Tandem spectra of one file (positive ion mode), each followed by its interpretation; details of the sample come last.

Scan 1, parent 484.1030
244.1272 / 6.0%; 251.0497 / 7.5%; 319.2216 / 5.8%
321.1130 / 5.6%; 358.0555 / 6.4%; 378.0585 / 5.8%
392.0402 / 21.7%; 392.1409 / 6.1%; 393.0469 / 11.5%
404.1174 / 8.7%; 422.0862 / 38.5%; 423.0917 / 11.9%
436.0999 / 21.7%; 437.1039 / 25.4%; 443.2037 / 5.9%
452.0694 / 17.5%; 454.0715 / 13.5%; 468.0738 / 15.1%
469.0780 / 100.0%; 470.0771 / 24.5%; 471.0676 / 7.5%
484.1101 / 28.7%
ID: Candidate ion formulas, none certain: C22H23NNaO8S+ 0.25. Neutral losses: CH4S to 436.0999. Retention 7.3 min.

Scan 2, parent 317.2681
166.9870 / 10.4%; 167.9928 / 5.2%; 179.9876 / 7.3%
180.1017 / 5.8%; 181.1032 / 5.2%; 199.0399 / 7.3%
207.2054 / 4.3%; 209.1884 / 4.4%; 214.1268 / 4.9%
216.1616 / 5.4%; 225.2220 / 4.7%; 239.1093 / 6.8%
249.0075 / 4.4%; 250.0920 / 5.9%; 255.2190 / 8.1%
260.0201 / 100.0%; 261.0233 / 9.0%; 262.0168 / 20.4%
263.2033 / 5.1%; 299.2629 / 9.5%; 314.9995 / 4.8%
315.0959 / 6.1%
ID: Tentative composition C18H37O4+. Some main peaks are unassigned, so the spectrum may be mixed. Retention 7.5 min.

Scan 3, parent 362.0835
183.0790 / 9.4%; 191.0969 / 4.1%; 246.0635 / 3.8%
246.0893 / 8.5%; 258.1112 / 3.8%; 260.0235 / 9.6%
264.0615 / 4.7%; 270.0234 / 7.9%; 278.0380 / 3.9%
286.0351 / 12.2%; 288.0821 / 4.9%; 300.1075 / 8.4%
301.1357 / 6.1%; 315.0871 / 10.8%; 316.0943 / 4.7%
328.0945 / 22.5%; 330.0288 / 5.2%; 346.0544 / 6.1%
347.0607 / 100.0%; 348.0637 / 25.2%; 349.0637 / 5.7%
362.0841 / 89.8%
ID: Unknown. Retention 7.0 min.

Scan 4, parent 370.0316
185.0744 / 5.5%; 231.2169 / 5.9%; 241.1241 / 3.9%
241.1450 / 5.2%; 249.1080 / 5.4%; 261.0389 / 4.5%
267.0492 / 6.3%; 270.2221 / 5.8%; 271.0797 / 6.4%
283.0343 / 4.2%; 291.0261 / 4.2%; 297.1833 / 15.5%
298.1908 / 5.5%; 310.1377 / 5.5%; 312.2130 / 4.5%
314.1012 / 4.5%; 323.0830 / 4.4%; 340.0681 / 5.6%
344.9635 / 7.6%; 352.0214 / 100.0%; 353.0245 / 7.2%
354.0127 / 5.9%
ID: Tentative composition C16H12Cl2F2N3O+. (p = 0.60). Retention 5.3 min.
Peaks:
267.0492 = C13H10ClF2N2+ loss of C3H2ClNO
352.0214 = C16H10Cl2F2N3+ loss of H2O

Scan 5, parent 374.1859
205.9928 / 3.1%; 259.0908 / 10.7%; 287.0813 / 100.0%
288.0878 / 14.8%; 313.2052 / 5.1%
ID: Ion C23H24N3O2+, likely [M+H]+ of C23H23N3O2; structure open. (p = 0.84). Retention 6.0 min.
Peaks:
287.0813 = C18H11N2O2+ loss of C5H13N
288.0878 = C18H12N2O2+•

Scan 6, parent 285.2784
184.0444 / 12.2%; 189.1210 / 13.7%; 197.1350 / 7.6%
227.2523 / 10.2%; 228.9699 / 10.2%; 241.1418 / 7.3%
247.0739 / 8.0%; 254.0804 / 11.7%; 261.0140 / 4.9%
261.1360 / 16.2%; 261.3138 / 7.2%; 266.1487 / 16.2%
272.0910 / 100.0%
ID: Tentative composition C18H37O2+. Some main peaks are unassigned, so the spectrum may be mixed. Retention 6.5 min.

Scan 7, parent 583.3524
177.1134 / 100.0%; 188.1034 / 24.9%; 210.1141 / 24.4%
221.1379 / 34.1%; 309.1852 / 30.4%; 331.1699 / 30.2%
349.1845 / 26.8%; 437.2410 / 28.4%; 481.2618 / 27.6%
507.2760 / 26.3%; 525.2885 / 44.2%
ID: Candidate ion formulas, none certain: C29H51N4O6S+ 0.12. Retention 4.4 min.

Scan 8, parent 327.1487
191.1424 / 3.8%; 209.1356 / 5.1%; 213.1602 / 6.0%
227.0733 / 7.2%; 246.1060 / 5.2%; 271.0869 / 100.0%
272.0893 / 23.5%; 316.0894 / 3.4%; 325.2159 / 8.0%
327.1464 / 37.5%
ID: Candidate ion formulas, none certain: C14H23N4O3S+ 0.17. Neutral losses: C4H8 to 271.0869. Retention 7.9 min.

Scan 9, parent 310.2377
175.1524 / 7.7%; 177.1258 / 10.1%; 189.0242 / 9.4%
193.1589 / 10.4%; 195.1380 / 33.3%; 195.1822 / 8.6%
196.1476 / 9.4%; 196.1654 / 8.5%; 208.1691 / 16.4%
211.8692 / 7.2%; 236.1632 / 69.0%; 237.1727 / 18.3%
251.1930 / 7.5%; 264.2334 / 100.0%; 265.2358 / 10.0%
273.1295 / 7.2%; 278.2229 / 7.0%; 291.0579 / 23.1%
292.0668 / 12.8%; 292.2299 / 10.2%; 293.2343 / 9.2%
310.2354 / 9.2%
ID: Ion C18H32NO3+, likely [M+H]+ of C18H31NO3; structure open. Retention 5.7 min.

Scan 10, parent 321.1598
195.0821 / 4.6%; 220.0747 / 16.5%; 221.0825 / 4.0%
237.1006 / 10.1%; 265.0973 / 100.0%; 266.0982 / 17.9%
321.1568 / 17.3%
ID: Tentative composition C20H21N2O2+. (p = 0.84). Retention 5.1 min.
Peaks:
220.0747 = C15H10NO+ loss of C5H11NO
265.0973 = C16H13N2O2+ loss of C4H8
321.1568 = C20H21N2O2+ precursor

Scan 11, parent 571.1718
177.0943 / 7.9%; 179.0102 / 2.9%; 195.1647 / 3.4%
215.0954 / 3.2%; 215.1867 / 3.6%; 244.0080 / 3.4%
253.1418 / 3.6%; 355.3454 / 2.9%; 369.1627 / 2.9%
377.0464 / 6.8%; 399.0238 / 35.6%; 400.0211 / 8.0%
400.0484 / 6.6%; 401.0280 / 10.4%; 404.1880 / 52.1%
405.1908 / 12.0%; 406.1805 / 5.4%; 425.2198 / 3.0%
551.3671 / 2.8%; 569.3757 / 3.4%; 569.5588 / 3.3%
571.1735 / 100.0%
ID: Candidate ion formulas, none certain: C26H32N2NaO9S+ 0.12. Retention 8.4 min.

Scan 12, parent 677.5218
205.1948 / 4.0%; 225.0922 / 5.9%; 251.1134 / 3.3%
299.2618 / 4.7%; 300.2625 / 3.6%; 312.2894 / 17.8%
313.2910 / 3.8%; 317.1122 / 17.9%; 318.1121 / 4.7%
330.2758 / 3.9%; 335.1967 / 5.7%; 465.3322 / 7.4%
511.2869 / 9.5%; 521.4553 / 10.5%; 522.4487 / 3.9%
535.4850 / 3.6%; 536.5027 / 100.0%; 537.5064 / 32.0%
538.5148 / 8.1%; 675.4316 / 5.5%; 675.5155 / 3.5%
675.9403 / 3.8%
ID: Tentatively the lipid PE-Cer 34:1;O3 (C36H73N2O7P, [M+H]+). (p = 0.58). Retention 10.0 min.
Peaks:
312.2894 = C19H38NO2+
465.3322 = C24H50O6P+
521.4553 = C33H61O4+ loss of C3H13N2O3P
536.5027 = C34H66NO3+ loss of C2H8NO4P

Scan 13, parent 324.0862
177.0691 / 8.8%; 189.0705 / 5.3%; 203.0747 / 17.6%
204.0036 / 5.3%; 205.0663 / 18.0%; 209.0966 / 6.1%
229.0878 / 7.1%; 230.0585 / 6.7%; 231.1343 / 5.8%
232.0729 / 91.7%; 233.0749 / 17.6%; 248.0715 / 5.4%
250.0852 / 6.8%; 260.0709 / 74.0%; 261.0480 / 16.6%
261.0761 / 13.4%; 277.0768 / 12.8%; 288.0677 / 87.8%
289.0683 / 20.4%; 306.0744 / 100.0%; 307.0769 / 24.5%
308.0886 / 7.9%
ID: Ion C18H14NO5+, likely [M+H]+ of C18H13NO5; structure open. Retention 3.9 min.

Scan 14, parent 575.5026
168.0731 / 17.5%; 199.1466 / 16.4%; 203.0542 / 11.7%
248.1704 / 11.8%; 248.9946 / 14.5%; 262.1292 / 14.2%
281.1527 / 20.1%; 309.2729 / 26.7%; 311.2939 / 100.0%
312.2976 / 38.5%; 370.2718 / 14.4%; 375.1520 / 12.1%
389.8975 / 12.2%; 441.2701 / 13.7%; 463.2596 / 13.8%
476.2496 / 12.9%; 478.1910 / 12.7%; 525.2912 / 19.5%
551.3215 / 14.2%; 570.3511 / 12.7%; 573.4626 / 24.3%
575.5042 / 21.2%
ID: Tentative composition C37H67O4+. Some main peaks are unassigned, so the spectrum may be mixed. Retention 7.9 min.

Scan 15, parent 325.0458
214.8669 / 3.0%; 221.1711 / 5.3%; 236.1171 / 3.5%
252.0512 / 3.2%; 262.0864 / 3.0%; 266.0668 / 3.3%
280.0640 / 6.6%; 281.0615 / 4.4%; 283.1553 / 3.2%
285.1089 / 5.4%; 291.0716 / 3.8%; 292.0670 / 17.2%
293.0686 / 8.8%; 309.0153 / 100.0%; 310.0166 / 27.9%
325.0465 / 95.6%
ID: Tentative composition C17H13N2OS2+. (p = 0.63). Retention 5.5 min.
Peaks:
292.0670 = C17H12N2OS+•
309.0153 = C16H9N2OS2+ loss of CH4
325.0465 = C17H13N2OS2+ precursor

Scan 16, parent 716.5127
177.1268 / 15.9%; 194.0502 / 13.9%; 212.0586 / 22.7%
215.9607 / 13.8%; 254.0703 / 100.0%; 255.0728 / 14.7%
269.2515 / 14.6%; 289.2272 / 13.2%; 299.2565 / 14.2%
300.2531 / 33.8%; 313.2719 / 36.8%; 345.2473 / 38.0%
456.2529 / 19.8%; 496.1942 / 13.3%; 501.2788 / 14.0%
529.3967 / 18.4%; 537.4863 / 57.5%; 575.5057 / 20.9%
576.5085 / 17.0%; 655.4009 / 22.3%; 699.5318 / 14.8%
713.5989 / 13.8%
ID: Tentative composition C39H73NO8P+. What was isolated is the M+2 isotope of that ion. Retention 10.6 min.

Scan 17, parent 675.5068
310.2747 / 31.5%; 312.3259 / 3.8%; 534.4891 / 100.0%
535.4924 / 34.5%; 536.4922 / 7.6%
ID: Ion C36H72N2O7P+, likely [M+H]+ of C36H71N2O7P; structure open. (p = 0.73). Retention 9.4 min.
Peaks:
310.2747 = C19H36NO2+
534.4891 = C34H64NO3+ loss of C2H8NO4P

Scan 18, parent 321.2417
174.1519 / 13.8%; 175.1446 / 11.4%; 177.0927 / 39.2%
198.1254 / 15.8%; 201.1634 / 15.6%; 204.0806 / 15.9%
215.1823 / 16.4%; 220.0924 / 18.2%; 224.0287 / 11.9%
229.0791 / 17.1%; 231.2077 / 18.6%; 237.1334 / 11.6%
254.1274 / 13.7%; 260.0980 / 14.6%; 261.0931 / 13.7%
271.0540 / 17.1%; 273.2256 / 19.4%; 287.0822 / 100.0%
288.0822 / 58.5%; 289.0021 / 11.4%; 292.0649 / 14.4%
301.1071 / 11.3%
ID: Tentative composition C20H33O3+. Some main peaks are unassigned, so the spectrum may be mixed. Retention 6.5 min.

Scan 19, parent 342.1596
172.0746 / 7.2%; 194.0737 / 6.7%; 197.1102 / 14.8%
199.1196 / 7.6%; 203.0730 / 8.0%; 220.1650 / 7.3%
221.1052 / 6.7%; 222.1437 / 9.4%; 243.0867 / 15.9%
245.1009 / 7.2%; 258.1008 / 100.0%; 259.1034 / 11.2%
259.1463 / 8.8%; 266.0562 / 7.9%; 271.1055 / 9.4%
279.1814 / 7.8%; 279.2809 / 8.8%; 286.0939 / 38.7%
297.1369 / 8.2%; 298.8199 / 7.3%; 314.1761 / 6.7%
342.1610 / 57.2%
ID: Tentative composition C22H20N3O+. A better scan would help confirm this. Retention 6.5 min.

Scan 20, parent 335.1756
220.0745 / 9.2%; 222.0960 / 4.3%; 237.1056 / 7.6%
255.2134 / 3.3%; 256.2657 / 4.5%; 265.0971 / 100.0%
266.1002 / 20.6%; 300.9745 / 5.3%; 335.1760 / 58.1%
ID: Tentative composition C21H23N2O2+. (p = 0.59). Retention 5.7 min.
Peaks:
220.0745 = C15H10NO+ loss of C6H13NO
265.0971 = C16H13N2O2+ loss of C5H10
335.1760 = C21H23N2O2+ precursor

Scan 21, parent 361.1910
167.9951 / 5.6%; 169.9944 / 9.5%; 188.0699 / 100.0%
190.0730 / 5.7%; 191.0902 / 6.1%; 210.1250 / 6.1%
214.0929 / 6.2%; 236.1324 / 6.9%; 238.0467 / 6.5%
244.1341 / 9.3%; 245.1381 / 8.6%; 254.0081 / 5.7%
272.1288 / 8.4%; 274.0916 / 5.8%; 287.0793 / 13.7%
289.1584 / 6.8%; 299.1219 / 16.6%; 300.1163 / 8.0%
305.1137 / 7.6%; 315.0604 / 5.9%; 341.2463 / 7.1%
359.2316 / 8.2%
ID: Tentative composition C23H25N2O2+. (p = 0.63). Retention 5.5 min.
Peaks:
188.0699 = C11H10NO2+ loss of C12H15N
244.1341 = C15H18NO2+ loss of C8H7N
289.1584 = C21H21O+ loss of C2H4N2O

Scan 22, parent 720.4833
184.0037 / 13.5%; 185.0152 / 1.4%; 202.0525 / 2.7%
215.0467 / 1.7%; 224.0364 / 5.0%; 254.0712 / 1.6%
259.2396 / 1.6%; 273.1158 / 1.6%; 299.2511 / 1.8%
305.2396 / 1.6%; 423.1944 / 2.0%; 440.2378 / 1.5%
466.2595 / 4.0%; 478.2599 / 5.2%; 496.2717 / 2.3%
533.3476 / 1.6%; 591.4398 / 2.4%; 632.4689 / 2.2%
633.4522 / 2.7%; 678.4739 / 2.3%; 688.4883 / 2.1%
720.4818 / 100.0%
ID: Neutral losses: C2H2O to 678.4739, C5H7NO3 to 591.4398. Retention 10.7 min.

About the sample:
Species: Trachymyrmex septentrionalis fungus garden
Mass spectrometer: maXis
Extract: dichloromethane/methanol
Material: fungus garden
Method: C18 reversed phase, ESI, maXis Q-TOF
Dataset: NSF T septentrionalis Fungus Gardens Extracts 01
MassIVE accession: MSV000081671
